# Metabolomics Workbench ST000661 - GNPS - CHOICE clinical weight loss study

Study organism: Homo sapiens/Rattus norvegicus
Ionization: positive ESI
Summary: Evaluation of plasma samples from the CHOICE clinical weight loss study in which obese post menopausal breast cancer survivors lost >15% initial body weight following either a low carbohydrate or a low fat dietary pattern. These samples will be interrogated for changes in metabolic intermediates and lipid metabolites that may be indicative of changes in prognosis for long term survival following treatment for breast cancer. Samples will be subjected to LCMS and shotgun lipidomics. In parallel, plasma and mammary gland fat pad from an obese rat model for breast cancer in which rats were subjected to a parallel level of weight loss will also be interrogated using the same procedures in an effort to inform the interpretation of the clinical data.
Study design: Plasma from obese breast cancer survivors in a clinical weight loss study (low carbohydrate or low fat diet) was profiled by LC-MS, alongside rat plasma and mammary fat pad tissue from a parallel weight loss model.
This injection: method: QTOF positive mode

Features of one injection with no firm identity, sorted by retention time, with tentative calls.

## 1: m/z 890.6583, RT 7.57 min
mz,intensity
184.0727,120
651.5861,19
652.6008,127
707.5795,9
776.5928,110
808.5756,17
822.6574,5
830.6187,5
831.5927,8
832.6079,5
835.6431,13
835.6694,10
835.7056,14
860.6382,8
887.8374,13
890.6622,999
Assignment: Ion C52H93NO8P+, likely [M+H]+ of C52H92NO8P; structure open. This scan alone may not settle the call. (p = 0.73).
Annotated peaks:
- 184.0727: C5H15NO4P+
- 651.5861: C41H80O3P+
- 776.5928: C46H83NO6P+
- 808.5756: C50H81O6P+•
- 831.5927: C49H84O8P+ (C3H9N lost)
- 835.6431: C49H90NO7P+•
- 890.6622: precursor

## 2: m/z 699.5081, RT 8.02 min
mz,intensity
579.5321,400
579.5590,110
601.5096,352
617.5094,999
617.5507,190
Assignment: Reads as inorganic or metal-containing ion. This scan alone may not settle the call. (p = 0.63)

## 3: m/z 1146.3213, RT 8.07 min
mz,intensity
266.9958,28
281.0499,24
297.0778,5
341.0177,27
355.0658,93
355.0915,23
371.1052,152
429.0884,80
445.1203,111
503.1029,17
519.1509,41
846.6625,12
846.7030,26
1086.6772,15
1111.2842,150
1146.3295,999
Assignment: Reads as siloxane background ion. (p = 0.95)

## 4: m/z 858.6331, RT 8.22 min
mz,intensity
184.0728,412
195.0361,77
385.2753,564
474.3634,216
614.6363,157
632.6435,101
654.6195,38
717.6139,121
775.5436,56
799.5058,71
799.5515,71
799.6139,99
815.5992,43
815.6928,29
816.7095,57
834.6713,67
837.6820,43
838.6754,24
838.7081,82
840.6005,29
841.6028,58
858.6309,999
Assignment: Tentative composition C51H89NO7P+. (p = 0.76).
Annotated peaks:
- 184.0728: C5H15NO4P+
- 385.2753: C25H37O3+
- 654.6195: C44H80NO2+
- 815.5992: C49H84O7P+ (C2H5N lost)
- 858.6309: precursor

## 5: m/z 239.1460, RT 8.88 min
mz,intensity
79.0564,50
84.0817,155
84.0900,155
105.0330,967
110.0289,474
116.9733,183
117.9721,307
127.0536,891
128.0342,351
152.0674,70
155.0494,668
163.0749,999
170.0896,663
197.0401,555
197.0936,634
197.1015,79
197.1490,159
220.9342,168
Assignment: Not annotated.

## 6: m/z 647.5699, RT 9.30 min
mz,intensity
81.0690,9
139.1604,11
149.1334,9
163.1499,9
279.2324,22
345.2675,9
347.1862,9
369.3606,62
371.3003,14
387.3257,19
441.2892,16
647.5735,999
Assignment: Tentative composition C45H75O2+. This scan alone may not settle the call.

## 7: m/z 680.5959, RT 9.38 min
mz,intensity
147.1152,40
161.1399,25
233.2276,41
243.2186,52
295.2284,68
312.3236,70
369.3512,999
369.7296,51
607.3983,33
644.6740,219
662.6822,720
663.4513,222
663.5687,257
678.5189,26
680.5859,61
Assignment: Tentative composition C45H78NO3+. This ion alone may not settle the call. (p = 0.90).
Annotated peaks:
- 233.2276: C17H29+
- 295.2284: C18H31O3+
- 369.3512: C27H45+
- 663.5687: C45H75O3+ (NH3 lost)

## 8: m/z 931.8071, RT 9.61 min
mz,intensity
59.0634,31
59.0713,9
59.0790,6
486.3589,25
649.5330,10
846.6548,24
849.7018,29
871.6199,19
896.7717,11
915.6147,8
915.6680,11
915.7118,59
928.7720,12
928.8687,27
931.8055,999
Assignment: Composition C57H107N2O7+; not identified further. This ion alone may not settle the call.

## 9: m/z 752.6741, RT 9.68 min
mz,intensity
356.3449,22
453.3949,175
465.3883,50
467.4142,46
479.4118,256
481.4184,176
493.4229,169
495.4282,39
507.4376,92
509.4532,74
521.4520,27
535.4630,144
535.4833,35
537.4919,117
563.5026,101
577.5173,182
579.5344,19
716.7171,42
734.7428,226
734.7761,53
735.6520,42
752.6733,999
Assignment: Composition C46H90NO6+; not identified further. Likely class: Glycerolipids. This scan alone may not settle the call. (p = 0.98).
Annotated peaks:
- 453.3949: C28H53O4+
- 479.4118: C30H55O4+
- 493.4229: C31H57O4+
- 535.4630: C33H61NO4+•
- 563.5026: C36H67O4+
- 577.5173: C37H69O4+
- 579.5344: C37H71O4+
- 735.6520: C46H87O6+ (NH3 lost)
- 752.6733: precursor

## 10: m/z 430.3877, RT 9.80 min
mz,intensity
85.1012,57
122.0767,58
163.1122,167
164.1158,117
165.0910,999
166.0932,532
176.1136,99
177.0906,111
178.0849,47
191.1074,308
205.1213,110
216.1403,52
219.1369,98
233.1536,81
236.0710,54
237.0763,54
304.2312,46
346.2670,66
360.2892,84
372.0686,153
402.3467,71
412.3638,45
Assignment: Fragments with one fitting formula: 163.1122 C11H15O+, 85.1012 C6H13+.

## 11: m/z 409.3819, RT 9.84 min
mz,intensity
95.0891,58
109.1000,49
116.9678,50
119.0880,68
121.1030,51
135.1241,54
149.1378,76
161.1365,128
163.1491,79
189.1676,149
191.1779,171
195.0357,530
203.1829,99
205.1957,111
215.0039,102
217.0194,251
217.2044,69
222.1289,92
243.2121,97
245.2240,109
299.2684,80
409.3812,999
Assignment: Tentative composition C30H49+. This spectrum alone may not be enough to confirm it.

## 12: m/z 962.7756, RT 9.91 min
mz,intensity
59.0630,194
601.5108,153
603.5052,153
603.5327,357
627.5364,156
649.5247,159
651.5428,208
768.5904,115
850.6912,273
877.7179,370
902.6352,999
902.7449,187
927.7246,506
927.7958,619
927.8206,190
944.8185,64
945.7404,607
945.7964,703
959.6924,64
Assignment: Tentative composition C61H104NO7+. This ion alone may not settle the call.

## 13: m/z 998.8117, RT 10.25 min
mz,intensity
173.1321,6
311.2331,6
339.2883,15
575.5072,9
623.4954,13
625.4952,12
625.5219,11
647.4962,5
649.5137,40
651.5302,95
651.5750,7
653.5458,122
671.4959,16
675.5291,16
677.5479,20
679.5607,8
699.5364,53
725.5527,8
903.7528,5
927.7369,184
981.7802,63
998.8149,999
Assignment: Tentative composition C65H108NO6+.

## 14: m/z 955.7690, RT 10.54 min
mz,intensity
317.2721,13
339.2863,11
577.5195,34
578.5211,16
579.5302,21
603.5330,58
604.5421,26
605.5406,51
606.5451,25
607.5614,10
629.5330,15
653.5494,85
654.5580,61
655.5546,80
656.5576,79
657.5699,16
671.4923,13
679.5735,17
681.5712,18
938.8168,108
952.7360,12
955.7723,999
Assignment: Composition C61H104NaO6+; not identified further. This ion alone may not settle the call.

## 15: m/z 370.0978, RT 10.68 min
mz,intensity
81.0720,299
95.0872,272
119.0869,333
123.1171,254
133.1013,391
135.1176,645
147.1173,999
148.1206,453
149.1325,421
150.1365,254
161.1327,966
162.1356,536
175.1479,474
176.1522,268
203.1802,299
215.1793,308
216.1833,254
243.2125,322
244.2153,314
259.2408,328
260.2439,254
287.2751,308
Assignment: Fragments with one fitting formula: 161.1327 C12H17+, 149.1325 C11H17+, 147.1173 C11H15+, 135.1176 C10H15+, 133.1013 C10H13+, 123.1171 C9H15+.

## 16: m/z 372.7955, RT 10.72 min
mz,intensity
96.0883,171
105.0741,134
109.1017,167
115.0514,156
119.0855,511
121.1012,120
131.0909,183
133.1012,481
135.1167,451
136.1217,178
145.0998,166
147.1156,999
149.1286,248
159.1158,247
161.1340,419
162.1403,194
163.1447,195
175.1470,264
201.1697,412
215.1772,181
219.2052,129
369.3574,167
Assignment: Fragments with one fitting formula: 149.1286 C6H17N2O2+, 135.1167 C10H15+, 133.1012 C10H13+, 121.1012 C9H13+, 119.0855 C9H11+, 109.1017 C8H13+.

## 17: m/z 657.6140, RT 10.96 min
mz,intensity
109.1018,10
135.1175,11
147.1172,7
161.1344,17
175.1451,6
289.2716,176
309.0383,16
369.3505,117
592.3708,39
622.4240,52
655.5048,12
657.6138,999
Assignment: Fragments with one fitting formula: 135.1175 C10H15+, 109.1018 C8H13+.

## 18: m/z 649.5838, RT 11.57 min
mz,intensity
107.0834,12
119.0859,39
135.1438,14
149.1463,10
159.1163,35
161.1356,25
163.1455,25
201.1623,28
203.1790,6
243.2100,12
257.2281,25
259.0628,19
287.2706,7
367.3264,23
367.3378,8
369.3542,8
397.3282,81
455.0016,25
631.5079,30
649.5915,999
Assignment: Fragments with one fitting formula: 159.1163 C12H15+, 119.0859 C9H11+.

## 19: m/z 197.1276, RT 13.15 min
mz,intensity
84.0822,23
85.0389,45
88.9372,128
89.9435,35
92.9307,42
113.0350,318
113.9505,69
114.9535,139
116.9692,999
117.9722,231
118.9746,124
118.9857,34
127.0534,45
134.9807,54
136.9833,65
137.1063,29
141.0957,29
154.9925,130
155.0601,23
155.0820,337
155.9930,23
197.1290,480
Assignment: Tentative composition C10H17N2O2+. This ion alone may not settle the call.
